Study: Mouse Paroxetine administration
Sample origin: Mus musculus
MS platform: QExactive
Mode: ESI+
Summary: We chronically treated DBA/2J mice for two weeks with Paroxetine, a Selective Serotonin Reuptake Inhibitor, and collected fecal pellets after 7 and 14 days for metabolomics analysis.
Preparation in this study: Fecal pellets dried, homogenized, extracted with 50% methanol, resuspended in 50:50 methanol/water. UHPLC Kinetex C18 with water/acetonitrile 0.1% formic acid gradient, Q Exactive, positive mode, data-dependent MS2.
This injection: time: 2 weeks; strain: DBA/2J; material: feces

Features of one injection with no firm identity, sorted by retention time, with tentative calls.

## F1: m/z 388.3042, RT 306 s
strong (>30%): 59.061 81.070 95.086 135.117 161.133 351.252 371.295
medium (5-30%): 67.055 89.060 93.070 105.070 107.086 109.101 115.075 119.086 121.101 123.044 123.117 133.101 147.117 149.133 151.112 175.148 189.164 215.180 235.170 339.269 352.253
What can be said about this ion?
Small ions: 161.133 C12H17+, 149.133 C11H17+, 147.117 C11H15+, 135.117 C10H15+, 133.101 C10H13+, 123.117 C9H15+, 121.101 C9H13+, 119.086 C9H11+, 109.101 C8H13+, 107.086 C8H11+, 105.070 C8H9+, 95.086 C7H11+, 93.070 C7H9+, 89.060 C4H9O2+, 81.070 C6H9+, 67.055 C5H7+, 59.061 C2H7N2+.

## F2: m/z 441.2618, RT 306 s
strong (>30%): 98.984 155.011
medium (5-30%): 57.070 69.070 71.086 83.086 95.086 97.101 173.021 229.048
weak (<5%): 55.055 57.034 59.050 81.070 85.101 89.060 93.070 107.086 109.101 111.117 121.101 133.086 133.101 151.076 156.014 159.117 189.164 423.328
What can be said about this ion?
Tentatively the lipid LPG O-14:1 (C20H41O8P, [M+H]+).
Peak assignments: 57.034: C3H5O+ | 57.070: C4H9+ | 69.070: C5H9+ | 71.086: C5H11+ | 83.086: C6H11+ | 95.086: C7H11+ | 97.101: C7H13+ | 98.984: H4O4P+ | 155.011: C3H8O5P+ | 173.021: C3H10O6P+ | 229.048: C6H14O7P+

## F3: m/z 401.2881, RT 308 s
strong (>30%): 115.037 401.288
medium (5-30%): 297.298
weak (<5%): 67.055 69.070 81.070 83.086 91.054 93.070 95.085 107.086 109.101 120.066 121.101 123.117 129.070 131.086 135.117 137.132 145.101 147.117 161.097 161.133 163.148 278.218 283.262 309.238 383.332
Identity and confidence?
Ion formula probably C20H42NaO6+. A better scan would help confirm this.
Peak assignments: 81.070: C6H9+ | 95.085: C7H11+ | 107.086: C8H11+ | 109.101: C8H13+ | 115.037: C3H8NaO3+ | 121.101: C9H13+ | 129.070: C10H9+ | 131.086: C10H11+ | 135.117: C10H15+ | 283.262: C18H35O2+ | 401.288: C20H42NaO6+ precursor

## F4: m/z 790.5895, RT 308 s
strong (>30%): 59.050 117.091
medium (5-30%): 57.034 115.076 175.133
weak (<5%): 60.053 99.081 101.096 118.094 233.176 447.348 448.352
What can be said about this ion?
Likely CC(O)COC(C)COC(C)COC(C)COC(C)COC(C)COC(C)COC(C)COC(C)COC(C)COC(C)COC(C)COC(C)CO (C39H80O14, [M+NH4]+). Likely class: Organooxygen compounds.
Peak assignments: 57.034: C3H5O+ | 59.050: C3H7O+ | 115.076: C6H11O2+ | 117.091: C6H13O2+ | 175.133: C9H19O3+
Possible structures for C39H80O14 [M+NH4]+ (probability): CC(O)COC(C)COC(C)COC(C)COC(C)COC(C)COC(C)COC(C)COC(C)COC(C)COC(C)COC(C)COC(C)CO: 0.77 | none of these: 0.23

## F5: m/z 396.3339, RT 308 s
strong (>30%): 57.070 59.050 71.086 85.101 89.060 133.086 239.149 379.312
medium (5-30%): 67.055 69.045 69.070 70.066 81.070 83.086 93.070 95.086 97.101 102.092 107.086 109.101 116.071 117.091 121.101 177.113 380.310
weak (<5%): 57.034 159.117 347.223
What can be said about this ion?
Ion formula probably C20H46NO6+.
Peak assignments: 57.034: C3H5O+ | 57.070: C4H9+ | 59.050: C3H7O+ | 67.055: C5H7+ | 69.070: C5H9+ | 71.086: C5H11+ | 81.070: C6H9+ | 83.086: C6H11+ | 85.101: C6H13+ | 89.060: C4H9O2+ | 93.070: C7H9+ | 95.086: C7H11+ | 97.101: C7H13+ | 107.086: C8H11+ | 109.101: C8H13+ | 117.091: C6H13O2+ | 121.101: C9H13+ | 133.086: C6H13O3+ | 159.117: C12H15+ | 177.113: C8H17O4+ | 239.149: C10H23O6+
Possible structures for C20H42O6 [M+NH4]+ (probability): 2-[2-[2-[2-(2-decoxyethoxy)ethoxy]ethoxy]ethoxy]ethanol, CCCCCCCCCCOCCOCCOCCOCCOCCO: 0.06 | CCCCCCCCC(C)OCCOCCOCCOCCOCCO: 0.05 | none of these: 0.89

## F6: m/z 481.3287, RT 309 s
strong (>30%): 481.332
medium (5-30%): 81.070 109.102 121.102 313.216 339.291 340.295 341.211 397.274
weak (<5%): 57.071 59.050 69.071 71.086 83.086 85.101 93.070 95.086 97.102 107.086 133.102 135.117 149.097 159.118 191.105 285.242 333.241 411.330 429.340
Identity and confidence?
C29H46NaO4+; most likely C29H46O4 as [M+Na]+. No structure assigned. Likely class: Prenol lipids. This ion alone may not settle the call.
Peak assignments: 57.071: C4H9+ | 59.050: C3H7O+ | 69.071: C5H9+ | 71.086: C5H11+ | 81.070: C6H9+ | 83.086: C6H11+ | 85.101: C6H13+ | 93.070: C7H9+ | 95.086: C7H11+ | 97.102: C7H13+ | 107.086: C8H11+ | 109.102: C8H13+ | 121.102: C9H13+ | 133.102: C10H13+ | 135.117: C10H15+ | 149.097: C10H13O+ | 159.118: C12H15+ | 191.105: C10H16NaO2+ | 285.242: C17H33O3+ | 339.291: C21H39O3+ | 429.340: C28H45O3+ (CHNaO lost) | 481.332: C29H46NaO4+ precursor

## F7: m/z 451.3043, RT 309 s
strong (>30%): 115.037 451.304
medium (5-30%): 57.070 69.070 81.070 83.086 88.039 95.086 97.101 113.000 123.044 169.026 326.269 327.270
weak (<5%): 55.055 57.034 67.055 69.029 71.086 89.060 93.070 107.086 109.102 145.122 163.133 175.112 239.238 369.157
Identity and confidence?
Ion formula probably C24H44NaO6+. A better scan would help confirm this.
Peak assignments: 55.055: C4H7+ | 57.034: C3H5O+ | 57.070: C4H9+ | 67.055: C5H7+ | 69.070: C5H9+ | 71.086: C5H11+ | 81.070: C6H9+ | 83.086: C6H11+ | 93.070: C7H9+ | 95.086: C7H11+ | 97.101: C7H13+ | 107.086: C8H11+ | 109.102: C8H13+ | 115.037: C3H8NaO3+ | 123.044: C7H7O2+ | 145.122: C8H17O2+ | 163.133: C8H19O3+ | 175.112: C12H15O+ | 239.238: C16H31O+ | 451.304: C24H44NaO6+ precursor
